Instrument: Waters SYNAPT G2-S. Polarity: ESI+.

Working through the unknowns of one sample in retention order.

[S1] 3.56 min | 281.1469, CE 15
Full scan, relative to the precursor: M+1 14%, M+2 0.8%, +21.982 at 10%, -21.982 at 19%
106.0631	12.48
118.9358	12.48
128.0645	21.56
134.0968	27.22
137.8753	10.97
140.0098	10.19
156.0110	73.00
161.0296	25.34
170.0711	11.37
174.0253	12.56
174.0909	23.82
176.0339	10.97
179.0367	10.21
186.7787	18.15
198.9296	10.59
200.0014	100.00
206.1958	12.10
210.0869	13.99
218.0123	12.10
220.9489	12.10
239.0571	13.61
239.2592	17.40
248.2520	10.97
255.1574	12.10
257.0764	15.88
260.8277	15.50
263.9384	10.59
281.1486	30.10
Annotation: Tentative composition C12H22N2NaO4+. Another ion of the same compound would help confirm this. Some main peaks are unassigned, so the spectrum may be mixed.

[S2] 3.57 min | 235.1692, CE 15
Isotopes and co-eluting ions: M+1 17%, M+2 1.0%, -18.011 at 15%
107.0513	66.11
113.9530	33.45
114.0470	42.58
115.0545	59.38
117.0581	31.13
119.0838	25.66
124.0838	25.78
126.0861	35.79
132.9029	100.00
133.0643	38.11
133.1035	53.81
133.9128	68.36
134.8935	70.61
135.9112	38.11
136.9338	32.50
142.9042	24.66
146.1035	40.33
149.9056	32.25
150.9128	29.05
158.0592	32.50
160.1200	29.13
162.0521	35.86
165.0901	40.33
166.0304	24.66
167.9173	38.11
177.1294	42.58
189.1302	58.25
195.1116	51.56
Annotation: Ion formula C15H23O2+; adduct and structure open. This scan alone may not settle the call. Some main peaks are unassigned, so the spectrum may be mixed.

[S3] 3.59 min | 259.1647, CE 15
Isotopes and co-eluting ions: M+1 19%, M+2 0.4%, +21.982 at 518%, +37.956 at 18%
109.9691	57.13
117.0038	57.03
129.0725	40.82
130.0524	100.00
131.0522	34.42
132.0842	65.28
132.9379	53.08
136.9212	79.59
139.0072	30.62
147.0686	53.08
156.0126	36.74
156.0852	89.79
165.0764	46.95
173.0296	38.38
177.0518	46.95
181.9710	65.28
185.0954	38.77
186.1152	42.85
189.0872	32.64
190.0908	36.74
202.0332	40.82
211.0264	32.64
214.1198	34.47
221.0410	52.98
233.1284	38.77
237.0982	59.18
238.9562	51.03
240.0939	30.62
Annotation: Tentative composition C12H23N2O4+. This scan alone may not settle the call. Some main peaks are unassigned, so the spectrum may be mixed.

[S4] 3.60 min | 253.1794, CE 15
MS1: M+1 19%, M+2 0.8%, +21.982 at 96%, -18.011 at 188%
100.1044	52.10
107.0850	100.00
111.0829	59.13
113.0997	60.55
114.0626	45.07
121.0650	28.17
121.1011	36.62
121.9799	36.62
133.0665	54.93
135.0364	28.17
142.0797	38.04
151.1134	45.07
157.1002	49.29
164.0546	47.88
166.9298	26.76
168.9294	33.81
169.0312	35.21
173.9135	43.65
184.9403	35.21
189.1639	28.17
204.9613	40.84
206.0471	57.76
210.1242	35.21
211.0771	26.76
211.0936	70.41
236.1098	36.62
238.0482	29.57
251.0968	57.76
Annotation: Tentative composition C15H25O3+. Some main peaks are unassigned, so the spectrum may be mixed.

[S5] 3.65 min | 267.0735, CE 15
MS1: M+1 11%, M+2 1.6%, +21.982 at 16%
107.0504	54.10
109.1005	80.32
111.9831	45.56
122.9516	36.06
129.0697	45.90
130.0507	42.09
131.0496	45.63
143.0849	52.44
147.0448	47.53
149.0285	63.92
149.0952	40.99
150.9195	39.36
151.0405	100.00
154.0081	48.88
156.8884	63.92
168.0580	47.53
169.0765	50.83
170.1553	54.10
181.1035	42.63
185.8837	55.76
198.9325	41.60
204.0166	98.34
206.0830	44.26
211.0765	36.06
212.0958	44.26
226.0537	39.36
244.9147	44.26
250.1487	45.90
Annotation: Tentative composition C13H12N2NaO3+. This scan alone may not settle the call.

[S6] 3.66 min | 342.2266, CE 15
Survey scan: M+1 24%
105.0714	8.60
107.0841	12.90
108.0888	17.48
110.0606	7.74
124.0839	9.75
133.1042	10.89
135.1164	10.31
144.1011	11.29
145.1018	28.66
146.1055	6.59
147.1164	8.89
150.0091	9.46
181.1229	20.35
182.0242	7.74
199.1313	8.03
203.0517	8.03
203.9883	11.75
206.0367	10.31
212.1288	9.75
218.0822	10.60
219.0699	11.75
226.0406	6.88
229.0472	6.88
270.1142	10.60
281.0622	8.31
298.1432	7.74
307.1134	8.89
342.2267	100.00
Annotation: Tentative composition C18H32NO5+. This scan alone may not settle the call.

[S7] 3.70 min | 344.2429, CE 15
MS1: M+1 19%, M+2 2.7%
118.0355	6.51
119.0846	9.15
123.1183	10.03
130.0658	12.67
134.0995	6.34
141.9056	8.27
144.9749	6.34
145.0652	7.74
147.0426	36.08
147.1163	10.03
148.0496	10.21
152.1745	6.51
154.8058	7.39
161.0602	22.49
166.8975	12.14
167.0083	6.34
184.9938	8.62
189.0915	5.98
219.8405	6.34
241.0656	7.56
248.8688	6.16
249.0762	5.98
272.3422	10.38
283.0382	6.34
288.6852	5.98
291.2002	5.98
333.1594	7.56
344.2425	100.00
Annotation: Low-mass fragments fit 130.0658 C9H8N+, 123.1183 C9H15+.

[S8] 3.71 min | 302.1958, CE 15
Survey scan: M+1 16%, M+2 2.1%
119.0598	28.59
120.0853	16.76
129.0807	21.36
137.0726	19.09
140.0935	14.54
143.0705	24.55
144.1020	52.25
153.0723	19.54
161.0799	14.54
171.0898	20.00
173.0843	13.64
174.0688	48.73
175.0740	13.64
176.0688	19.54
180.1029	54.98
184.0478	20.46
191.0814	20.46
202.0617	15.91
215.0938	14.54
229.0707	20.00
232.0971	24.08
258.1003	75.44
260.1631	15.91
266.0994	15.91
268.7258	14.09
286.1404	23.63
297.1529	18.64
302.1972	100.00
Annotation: Tentative composition C15H28NO5+. Another ion of the same compound would help confirm this. Some main peaks are unassigned, so the spectrum may be mixed.

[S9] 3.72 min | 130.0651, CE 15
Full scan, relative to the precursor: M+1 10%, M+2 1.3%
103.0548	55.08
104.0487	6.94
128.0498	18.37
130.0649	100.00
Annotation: Ion C9H8N+, likely [M+H]+ of C9H7N; structure open. Confidence 0.80.
Fragment ions: 103.0548 C8H7+ (HCN lost); 104.0487 C7H6N+ (C2H2 lost); 130.0649 C9H8N+ precursor
Ranked candidates for C9H7N [M+H]+: C1=CCc2ncccc2C=1 0.28; Quinoline, c1ccc2ncccc2c1 0.15; Isoquinoline, c1ccc2cnccc2c1 0.13; Cinnamonitrile, N#CC=Cc1ccccc1 0.04; not listed 0.40

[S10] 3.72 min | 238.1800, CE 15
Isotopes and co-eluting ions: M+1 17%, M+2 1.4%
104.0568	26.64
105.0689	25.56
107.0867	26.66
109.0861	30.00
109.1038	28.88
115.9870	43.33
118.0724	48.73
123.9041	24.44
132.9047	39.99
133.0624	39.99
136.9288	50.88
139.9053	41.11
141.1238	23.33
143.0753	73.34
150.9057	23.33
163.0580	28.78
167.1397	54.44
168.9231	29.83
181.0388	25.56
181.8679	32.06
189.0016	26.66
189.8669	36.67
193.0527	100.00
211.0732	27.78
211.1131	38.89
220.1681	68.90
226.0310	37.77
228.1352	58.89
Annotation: Tentative composition C14H24NO2+. Some main peaks are unassigned, so the spectrum may be mixed.

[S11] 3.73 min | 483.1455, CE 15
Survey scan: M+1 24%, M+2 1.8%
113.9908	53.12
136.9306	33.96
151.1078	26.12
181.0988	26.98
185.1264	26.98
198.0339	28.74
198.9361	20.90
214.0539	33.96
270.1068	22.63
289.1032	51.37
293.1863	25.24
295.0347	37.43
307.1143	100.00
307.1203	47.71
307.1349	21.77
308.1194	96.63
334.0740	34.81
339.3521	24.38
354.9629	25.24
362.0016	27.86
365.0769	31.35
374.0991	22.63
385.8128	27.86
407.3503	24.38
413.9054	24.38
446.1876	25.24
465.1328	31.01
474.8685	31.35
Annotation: Tentative composition C20H28NaO12+. This scan alone may not settle the call. Some main peaks are unassigned, so the spectrum may be mixed.

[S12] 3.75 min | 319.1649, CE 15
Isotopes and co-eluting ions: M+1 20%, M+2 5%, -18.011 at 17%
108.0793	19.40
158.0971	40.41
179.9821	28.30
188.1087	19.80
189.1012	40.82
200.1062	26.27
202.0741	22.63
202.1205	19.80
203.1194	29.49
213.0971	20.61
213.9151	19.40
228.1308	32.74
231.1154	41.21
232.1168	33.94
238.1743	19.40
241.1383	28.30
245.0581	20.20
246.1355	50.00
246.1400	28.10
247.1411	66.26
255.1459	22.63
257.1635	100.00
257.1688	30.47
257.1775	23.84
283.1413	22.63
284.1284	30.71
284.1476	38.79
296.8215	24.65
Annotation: Tentative composition C17H23N2O4+. This scan alone may not settle the call. Some main peaks are unassigned, so the spectrum may be mixed.

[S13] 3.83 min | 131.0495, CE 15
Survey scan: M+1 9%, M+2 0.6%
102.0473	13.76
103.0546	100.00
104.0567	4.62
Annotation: Ion formula C9H7O+; adduct and structure open. This scan alone may not settle the call. Confidence 0.98.
Fragment ions: 103.0546 C8H7+ (CO lost)
Ranked candidates for C9H8O2 [M+H-H2O]+: Cinnamic acid, O=C(O)C=Cc1ccccc1 0.30; not listed 0.70

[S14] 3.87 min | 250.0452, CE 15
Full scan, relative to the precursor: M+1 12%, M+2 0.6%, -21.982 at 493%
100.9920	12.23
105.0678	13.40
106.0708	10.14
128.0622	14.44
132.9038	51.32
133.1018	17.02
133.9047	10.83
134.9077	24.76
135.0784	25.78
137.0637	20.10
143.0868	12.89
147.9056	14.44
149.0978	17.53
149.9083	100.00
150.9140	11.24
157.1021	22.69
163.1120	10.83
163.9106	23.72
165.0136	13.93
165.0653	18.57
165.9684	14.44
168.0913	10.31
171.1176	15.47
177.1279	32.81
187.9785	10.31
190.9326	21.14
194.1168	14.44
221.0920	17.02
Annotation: No confident match or formula.

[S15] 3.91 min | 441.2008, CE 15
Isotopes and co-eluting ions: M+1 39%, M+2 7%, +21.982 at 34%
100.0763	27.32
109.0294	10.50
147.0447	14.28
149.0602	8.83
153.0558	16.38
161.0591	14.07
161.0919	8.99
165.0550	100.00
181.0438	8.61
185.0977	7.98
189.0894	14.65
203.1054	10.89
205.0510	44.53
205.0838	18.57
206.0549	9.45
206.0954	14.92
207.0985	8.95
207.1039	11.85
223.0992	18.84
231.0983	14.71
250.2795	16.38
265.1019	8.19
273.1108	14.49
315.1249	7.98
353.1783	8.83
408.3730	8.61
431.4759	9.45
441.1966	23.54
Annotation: Tentative formulas, best first: C24H29N2O6+, score 0.19. Low-mass fragments fit 109.0294 C6H5O2+.

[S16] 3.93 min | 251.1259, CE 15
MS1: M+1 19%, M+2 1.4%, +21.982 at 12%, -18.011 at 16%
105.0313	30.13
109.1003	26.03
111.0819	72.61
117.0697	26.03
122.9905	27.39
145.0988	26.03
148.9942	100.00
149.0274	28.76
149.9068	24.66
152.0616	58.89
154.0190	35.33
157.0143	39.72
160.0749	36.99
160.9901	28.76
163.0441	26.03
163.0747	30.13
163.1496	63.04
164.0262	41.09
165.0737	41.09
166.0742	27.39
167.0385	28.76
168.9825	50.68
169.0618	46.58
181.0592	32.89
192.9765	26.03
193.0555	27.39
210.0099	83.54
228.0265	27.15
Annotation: Tentative composition C14H19O4+. Possibly formed in the source. Some main peaks are unassigned, so the spectrum may be mixed.

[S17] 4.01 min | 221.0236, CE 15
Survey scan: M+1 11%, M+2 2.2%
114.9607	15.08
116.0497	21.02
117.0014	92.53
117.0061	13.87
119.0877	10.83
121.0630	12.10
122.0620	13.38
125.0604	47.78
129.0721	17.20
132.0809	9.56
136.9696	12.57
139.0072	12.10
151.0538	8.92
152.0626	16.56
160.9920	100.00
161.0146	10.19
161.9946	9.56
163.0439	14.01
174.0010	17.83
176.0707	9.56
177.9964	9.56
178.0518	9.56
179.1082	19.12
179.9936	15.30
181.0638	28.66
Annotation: Low-mass fragments fit 116.0497 C8H6N+.

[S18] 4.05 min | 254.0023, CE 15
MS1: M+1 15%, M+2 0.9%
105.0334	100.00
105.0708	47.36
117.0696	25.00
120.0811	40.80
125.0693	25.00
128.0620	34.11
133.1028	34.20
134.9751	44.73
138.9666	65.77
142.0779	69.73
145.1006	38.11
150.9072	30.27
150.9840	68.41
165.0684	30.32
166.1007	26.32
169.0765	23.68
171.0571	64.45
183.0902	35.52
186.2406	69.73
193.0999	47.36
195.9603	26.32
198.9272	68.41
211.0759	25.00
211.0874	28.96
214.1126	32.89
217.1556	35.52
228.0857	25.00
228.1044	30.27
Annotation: Unknown.

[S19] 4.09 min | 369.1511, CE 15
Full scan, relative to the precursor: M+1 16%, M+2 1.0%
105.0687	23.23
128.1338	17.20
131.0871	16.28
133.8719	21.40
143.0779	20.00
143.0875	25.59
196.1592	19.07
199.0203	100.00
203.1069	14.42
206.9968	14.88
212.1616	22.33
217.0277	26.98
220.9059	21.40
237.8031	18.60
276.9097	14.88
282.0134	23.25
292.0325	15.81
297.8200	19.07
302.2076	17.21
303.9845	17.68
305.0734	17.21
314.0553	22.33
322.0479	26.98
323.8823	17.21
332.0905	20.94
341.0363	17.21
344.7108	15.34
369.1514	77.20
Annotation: Tentative composition C16H26NaO8+. This scan alone may not settle the call. Some main peaks are unassigned, so the spectrum may be mixed.
